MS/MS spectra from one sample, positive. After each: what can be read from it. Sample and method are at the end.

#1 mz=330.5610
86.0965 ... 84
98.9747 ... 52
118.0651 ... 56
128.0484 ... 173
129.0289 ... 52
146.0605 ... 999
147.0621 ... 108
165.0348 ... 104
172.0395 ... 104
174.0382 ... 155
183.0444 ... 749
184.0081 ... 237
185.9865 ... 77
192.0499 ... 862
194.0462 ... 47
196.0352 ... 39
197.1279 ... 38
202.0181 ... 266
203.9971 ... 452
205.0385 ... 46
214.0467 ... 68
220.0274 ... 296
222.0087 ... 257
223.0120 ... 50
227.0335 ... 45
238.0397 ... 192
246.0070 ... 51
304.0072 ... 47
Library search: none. No confident formula. By mass alone: 118.0651 C8H8N+, 86.0965 C5H12N+. Elutes at 45 s.

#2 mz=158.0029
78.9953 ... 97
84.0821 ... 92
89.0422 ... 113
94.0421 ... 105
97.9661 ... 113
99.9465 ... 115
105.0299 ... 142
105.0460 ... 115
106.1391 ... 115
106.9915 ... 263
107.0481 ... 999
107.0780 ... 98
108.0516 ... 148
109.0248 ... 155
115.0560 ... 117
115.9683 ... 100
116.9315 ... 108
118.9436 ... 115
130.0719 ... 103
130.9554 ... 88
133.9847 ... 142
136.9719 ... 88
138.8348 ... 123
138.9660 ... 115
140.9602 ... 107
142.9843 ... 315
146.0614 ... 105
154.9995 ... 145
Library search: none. No confident formula. Elutes at 90 s.

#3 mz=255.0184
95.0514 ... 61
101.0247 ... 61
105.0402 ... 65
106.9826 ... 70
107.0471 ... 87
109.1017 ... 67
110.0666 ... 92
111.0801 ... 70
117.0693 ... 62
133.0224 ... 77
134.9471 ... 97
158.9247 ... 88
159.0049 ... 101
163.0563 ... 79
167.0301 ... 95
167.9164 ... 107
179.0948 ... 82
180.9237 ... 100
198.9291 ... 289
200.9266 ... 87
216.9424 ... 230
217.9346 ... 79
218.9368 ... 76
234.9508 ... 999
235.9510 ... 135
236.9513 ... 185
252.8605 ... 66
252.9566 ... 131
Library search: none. No confident formula. Elutes at 92 s.

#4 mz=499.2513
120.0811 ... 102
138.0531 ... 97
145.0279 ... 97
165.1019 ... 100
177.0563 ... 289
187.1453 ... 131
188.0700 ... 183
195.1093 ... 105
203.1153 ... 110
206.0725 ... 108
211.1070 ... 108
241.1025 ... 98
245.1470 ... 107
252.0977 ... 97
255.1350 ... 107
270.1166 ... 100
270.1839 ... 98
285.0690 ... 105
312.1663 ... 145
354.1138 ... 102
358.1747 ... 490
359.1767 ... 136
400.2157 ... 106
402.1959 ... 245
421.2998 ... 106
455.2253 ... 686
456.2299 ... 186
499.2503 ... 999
Likely formula C24H36N4O6 ([M+Na]+, ion C24H36N4NaO6+). Another ion of the same compound would help confirm this. Elutes at 209 s.

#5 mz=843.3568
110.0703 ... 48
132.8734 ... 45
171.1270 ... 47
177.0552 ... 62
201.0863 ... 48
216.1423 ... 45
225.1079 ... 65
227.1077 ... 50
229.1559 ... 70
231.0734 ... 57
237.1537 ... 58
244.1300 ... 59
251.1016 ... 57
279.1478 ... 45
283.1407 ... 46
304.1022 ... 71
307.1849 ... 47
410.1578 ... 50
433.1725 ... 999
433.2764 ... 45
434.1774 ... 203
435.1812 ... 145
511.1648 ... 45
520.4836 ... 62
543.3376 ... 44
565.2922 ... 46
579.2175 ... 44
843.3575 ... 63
Best ion formula, uncertain: C46H52N4NaO10+. Another ion of the same compound would help confirm this. Elutes at 244 s.

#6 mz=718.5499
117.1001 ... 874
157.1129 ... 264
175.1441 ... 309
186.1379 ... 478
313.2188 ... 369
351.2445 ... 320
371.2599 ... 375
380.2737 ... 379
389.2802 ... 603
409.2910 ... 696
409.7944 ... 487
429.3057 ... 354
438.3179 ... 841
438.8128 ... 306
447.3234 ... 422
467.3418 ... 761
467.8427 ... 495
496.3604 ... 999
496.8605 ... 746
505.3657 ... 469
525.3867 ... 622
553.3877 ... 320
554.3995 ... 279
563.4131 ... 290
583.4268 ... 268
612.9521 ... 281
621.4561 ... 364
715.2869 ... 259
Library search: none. No confident formula. Elutes at 690 s.

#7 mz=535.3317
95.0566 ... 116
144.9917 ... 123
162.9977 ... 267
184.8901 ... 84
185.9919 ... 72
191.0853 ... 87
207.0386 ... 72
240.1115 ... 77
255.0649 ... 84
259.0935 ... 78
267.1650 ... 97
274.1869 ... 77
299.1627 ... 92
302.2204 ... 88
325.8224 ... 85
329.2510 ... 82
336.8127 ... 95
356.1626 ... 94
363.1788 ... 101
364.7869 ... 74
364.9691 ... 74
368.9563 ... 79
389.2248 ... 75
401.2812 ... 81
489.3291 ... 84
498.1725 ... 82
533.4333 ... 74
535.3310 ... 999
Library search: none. No confident formula. Mass differences fit CH2O2 to 489.3291. Elutes at 816 s.

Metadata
Sample origin: Mus musculus
Acquired on: maXis
Study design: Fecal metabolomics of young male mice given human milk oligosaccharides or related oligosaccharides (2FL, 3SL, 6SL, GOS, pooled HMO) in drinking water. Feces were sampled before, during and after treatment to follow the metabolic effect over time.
Sample: treatment stage: Pre-treatment; material: feces; treatment: pHMO in drinking water; method: C18 reverse phase, positive ESI LC-MS/MS; time: d1 before treatment
